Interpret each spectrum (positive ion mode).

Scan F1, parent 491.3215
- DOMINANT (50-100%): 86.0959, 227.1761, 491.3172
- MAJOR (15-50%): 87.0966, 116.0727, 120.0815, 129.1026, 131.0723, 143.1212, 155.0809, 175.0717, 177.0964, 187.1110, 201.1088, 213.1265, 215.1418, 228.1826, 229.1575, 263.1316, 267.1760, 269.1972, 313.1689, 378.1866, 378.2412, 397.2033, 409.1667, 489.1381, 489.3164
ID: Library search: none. No confident formula. Small ions: 86.0959 C5H12N+. Often a marker: 86.0959 (leucine or isoleucine immonium); isomers are possible. Elutes at 3.8 min.

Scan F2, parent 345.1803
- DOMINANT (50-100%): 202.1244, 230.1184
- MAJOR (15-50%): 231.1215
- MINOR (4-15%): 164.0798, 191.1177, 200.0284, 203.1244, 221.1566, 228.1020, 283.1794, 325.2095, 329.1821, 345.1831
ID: Ion formula probably C19H25N2O4+. Confidence 0.82. Elutes at 3.8 min.
Peaks: 191.1177 = C11H15N2O+; 202.1244 = C13H16NO+; 228.1020 = C14H14NO2+; 230.1184 = C14H16NO2+; 283.1794 = C18H23N2O+ (loss of CH2O3); 345.1831 = C19H25N2O4+ precursor
Chance of each structure for C19H24N2O4 [M+H]+: CC(C)C(NC(=O)C=Cc1ccccc1)C(=O)N1CCCC1C(=O)O: 0.16; O=C(O)C1CCCN1C(=O)C1CCCN1C(=O)CCc1ccccc1 (in silico): 0.07; not listed: 0.77

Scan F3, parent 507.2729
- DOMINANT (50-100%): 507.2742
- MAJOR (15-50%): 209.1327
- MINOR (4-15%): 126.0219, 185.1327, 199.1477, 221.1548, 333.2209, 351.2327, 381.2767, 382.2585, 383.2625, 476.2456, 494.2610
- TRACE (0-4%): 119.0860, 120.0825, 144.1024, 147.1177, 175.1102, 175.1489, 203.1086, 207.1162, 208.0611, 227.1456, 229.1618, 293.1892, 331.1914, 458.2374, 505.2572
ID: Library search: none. No confident formula. Small ions: 119.0860 C9H11+. Elutes at 3.8 min.

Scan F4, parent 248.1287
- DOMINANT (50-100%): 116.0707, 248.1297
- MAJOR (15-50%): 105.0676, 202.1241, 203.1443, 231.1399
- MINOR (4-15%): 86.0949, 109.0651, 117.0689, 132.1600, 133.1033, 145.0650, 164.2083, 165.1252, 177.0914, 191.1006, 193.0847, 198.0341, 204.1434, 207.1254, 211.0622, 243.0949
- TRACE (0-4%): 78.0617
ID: Ion C14H18NO3+, likely [M+H]+ of C14H17NO3; structure open. Elutes at 3.8 min.

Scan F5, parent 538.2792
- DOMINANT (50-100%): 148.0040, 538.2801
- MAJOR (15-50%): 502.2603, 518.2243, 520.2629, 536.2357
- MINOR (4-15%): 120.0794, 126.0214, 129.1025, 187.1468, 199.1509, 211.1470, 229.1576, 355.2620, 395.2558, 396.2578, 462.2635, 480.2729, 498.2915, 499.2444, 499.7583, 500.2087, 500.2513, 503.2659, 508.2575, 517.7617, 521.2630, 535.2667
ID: Ion C26H45NNaO7S+, likely [M+Na]+ of C26H45NO7S; structure open. Confidence 0.92. Elutes at 3.9 min.
Peaks: 126.0214 = C2H8NO3S+; 199.1509 = C12H23S+; 498.2915 = C26H44NO6S+ (loss of HNaO); 538.2801 = C26H45NNaO7S+ precursor
Chance of each structure for C26H45NO7S [M+Na]+: taurohyocholic acid, CC(CCC(=O)NCCS(=O)(=O)O)C1CCC2C3C(O)C(O)C4CC(O)CCC4(C)C3CCC12C: 0.30; CC(CCC(=O)NCCS(=O)(=O)O)C1CCC2C3C(O)CC4CC(O)CCC4(C)C3C(O)CC12C: 0.04; CC(CCC(=O)NCCS(=O)(=O)O)C1CCC2C3CC(O)C4CC(O)CCC4(C)C3CC(O)C12C: 0.04; not listed: 0.62

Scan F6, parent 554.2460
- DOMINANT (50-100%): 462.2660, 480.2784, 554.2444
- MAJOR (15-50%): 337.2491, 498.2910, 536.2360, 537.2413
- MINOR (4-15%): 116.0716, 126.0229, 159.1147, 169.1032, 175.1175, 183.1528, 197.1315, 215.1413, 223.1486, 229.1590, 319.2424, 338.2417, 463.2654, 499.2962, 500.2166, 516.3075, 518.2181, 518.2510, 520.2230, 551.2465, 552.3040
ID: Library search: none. No confident formula. Neutral losses: H2O to 536.2360, 3 H2O to 500.2166. Small ions: 116.0716 C5H10NO2+. Elutes at 3.9 min.

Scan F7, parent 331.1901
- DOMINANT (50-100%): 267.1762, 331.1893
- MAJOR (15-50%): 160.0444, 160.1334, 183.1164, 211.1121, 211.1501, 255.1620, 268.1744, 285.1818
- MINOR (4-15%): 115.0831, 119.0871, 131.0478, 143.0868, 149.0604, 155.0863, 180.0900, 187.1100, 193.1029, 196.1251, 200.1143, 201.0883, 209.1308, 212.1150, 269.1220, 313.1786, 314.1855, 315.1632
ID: Ion C20H27O4+, likely [M+H]+ of C20H26O4; structure open. Confidence 0.71. Elutes at 4.0 min.
Peaks: 119.0871 = C9H11+; 131.0478 = C9H7O+; 143.0868 = C11H11+; 149.0604 = C9H9O2+; 155.0863 = C12H11+; 183.1164 = C14H15+; 187.1100 = C13H15O+; 209.1308 = C16H17+; 211.1121 = C15H15O+; 211.1501 = C16H19+; 267.1762 = C19H23O+ (loss of CH2O2 + H2O); 285.1818 = C19H25O2+ (loss of CH2O2); 313.1786 = C20H25O3+ (loss of H2O); 331.1893 = C20H27O4+ precursor

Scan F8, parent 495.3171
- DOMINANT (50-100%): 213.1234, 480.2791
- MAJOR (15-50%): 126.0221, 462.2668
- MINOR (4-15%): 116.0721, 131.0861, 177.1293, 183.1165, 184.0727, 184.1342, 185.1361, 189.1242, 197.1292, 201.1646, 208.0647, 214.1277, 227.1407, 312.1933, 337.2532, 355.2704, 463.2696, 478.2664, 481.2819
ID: Ion formula probably C25H43N4O6+. Confidence 0.62. Elutes at 4.0 min.
Peaks: 116.0721 = C5H10NO2+; 131.0861 = C10H11+; 183.1165 = C14H15+; 184.1342 = C10H18NO2+; 189.1242 = C8H17N2O3+; 197.1292 = C10H17N2O2+; 201.1646 = C15H21+; 213.1234 = C10H17N2O3+; 312.1933 = C15H26N3O4+

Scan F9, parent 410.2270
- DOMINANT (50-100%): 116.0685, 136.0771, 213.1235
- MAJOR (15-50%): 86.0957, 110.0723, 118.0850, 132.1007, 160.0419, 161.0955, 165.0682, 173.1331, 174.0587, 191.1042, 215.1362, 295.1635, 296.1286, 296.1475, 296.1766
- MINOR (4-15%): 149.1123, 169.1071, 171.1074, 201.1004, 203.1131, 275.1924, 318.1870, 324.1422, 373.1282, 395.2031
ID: Tentatively CC(C)(C)OC(=O)N1CCCC1C(=O)N1CCCC1C(=O)N1CCCC1C(=O)O or a related isomer (C20H31N3O6, [M+H]+). This scan alone may not settle the call. Confidence 0.50. Elutes at 4.0 min.
Peaks: 86.0957 = C5H12N+; 118.0850 = C5H12NO2+; 132.1007 = C6H14NO2+; 136.0771 = C8H10NO+; 161.0955 = C11H13O+; 165.0682 = C13H9+; 173.1331 = C13H17+; 191.1042 = C7H15N2O4+; 201.1004 = C12H13N2O+; 213.1235 = C10H17N2O3+; 295.1635 = C15H23N2O4+; 296.1286 = C18H18NO3+; 296.1475 = C15H22NO5+; 296.1766 = C18H22N3O+; 324.1422 = C16H22NO6+ (loss of C4H10N2)
Chance of each structure for C20H31N3O6 [M+H]+: CC(C)(C)OC(=O)N1CCCC1C(=O)N1CCCC1C(=O)N1CCCC1C(=O)O: 0.50; not listed: 0.50

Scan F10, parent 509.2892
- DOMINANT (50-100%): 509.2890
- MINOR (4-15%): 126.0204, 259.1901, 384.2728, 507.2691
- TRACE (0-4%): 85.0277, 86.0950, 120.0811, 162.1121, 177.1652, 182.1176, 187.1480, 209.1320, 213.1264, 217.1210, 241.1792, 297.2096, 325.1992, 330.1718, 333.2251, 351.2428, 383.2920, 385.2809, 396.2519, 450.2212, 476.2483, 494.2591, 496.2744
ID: Ion C23H45N2O8S+, likely [M+H]+ of C23H44N2O8S; structure open. Confidence 0.86. Elutes at 4.0 min.
Peaks: 85.0277 = C4H5O2+; 86.0950 = C5H12N+; 120.0811 = C8H10N+; 126.0204 = C2H8NO3S+; 162.1121 = C7H16NO3+; 177.1652 = C13H21+; 182.1176 = C10H16NO2+; 187.1480 = C14H19+; 213.1264 = C15H17O+; 217.1210 = C14H17O2+; 241.1792 = C14H25O3+; 259.1901 = C14H27O4+; 330.1718 = C16H28NO4S+; 383.2920 = C21H39N2O4+; 384.2728 = C21H38NO5+; 509.2890 = C23H45N2O8S+ precursor
Chance of each structure for C23H44N2O8S [M+H]+: C[N+](C)(C)CC(CC(=O)[O-])OC(=O)CCCCCCCCCCCCC(=O)NCCS(=O)(=O)O (in silico): 0.21; not listed: 0.79

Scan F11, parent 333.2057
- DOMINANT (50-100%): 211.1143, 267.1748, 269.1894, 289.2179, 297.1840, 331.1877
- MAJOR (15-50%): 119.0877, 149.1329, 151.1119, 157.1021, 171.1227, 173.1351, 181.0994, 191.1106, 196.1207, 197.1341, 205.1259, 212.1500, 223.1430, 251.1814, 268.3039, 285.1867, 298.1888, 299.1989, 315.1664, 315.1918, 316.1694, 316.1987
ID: Ion C20H29O4+, likely [M+H]+ of C20H28O4; structure open. Elutes at 4.1 min.

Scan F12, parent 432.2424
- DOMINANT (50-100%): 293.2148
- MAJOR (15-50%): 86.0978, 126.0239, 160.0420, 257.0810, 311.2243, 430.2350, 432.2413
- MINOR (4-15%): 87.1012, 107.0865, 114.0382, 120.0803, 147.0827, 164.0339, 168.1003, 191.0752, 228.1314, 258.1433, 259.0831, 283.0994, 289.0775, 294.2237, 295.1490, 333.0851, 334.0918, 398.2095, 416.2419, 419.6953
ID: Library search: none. No confident formula. Small ions: 107.0865 C8H11+, 86.0978 C5H12N+. Often a marker: 86.0978 (leucine or isoleucine immonium); isomers are possible. Elutes at 4.1 min.

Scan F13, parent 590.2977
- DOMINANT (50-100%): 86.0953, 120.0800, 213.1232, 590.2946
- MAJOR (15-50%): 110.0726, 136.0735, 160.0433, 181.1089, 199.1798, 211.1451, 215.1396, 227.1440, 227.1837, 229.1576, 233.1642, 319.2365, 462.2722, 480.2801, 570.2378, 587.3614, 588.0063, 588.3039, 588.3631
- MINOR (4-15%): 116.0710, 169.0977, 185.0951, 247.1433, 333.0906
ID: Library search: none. No confident formula. Small ions: 116.0710 C5H10NO2+, 86.0953 C5H12N+. Often a marker: 86.0953 (leucine or isoleucine immonium); isomers are possible. Elutes at 4.1 min.

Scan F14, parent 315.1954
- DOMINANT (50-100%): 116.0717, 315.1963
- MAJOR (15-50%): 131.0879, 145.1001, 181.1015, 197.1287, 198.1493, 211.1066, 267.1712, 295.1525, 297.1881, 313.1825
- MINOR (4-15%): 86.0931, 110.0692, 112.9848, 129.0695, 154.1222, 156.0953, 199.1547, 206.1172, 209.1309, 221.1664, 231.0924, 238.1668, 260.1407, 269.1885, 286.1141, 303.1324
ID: Composition C20H27O3+; not identified further. Elutes at 4.1 min.

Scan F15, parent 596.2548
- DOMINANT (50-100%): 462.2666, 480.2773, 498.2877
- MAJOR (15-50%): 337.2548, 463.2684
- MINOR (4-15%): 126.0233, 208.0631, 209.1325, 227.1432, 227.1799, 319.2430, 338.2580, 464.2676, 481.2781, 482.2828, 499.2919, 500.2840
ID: Tentatively 3-Sulfocholyltaurine, CC(CCC(=O)NCCS(=O)(=O)O)C1CCC2C3C(O)CC4CC(OS(=O)(=O)O)CCC4(C)C3CC(O)C12C or a related isomer (C26H45NO10S2, [M+H]+). Class: Steroids and steroid derivatives. Confidence 0.52. Elutes at 4.1 min.
Peaks: 126.0233 = C2H8NO3S+; 208.0631 = C7H14NO4S+; 209.1325 = C16H17+; 227.1432 = C16H19O+; 227.1799 = C17H23+; 498.2877 = C26H44NO6S+ (loss of H2O4S)
Chance of each structure for C26H45NO10S2 [M+H]+: 3-Sulfocholyltaurine, CC(CCC(=O)NCCS(=O)(=O)O)C1CCC2C3C(O)CC4CC(OS(=O)(=O)O)CCC4(C)C3CC(O)C12C: 0.32; CC(CCC(=O)NCCS(=O)(=O)O)C1CCC2C3C(OS(=O)(=O)O)CC4CC(O)CCC4(C)C3CC(O)C12C: 0.07; CC(CCC(=O)NCCS(=O)(=O)O)C1CCC2C3C(OS(=O)(=O)O)C(O)C4CC(O)CCC4(C)C3CCC12C: 0.03; not listed: 0.58

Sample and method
Organism: Mus musculus
MS platform: maXis
Preparation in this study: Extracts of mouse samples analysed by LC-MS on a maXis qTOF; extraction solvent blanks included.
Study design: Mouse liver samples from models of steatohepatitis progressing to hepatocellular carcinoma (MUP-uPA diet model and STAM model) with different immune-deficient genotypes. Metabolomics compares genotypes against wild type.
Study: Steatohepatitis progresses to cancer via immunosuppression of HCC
